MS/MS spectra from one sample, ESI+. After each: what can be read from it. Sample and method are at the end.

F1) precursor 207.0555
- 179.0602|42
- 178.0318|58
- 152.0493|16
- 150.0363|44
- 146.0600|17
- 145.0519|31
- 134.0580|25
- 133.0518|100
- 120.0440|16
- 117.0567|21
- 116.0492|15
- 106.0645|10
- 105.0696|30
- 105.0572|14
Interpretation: Losses from the precursor: CO to 179.0602. Low-mass fragments fit 105.0696 C8H9+. Observed at 645 s.

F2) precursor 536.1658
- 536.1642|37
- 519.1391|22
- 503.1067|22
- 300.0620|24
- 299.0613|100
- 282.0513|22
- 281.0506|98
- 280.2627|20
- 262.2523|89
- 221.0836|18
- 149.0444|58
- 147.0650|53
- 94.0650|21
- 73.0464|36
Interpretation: Losses from the precursor: NH3 to 519.1391. Low-mass fragments fit 149.0444 C5H9O5+, 147.0650 C6H11O4+, 94.0650 C6H8N+. Observed at 1275 s.

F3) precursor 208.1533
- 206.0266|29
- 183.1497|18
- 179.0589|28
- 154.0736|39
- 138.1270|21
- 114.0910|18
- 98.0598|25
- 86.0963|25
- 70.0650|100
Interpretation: Low-mass fragments fit 86.0963 C5H12N+. Observed at 180 s.

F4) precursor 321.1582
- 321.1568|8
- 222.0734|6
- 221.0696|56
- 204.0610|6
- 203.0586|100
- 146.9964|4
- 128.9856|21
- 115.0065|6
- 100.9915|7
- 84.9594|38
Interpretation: Probably not a sample metabolite as such: calcium adduct ion, CaC13H29O6+. Observed at 153 s.

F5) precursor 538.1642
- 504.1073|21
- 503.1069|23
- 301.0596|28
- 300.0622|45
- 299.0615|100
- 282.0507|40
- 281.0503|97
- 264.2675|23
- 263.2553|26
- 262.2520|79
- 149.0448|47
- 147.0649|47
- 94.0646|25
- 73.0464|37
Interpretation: Low-mass fragments fit 94.0646 C6H8N+. Observed at 1274 s.

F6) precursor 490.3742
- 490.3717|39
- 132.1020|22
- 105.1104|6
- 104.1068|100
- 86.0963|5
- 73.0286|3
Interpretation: [M+H]+ of C26H51NO7; probably LDGCC 16:0, CCCCCCCCCCCCCCCC(=O)OCC(O)COC(OCC[N+](C)(C)C)C(=O)[O-] or a near isomer. Observed at 801 s.
Possible structures for C26H51NO7 [M+H]+ (probability): LDGCC 16:0, CCCCCCCCCCCCCCCC(=O)OCC(O)COC(OCC[N+](C)(C)C)C(=O)[O-] (0.84); other (0.16)
Peaks: m/z 86.0963 C5H12N+; m/z 104.1068 C5H14NO+; m/z 132.1020 C6H14NO2+; m/z 490.3717 precursor

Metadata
Mass spectrometer: impact II
Run details: run type: blank
Study: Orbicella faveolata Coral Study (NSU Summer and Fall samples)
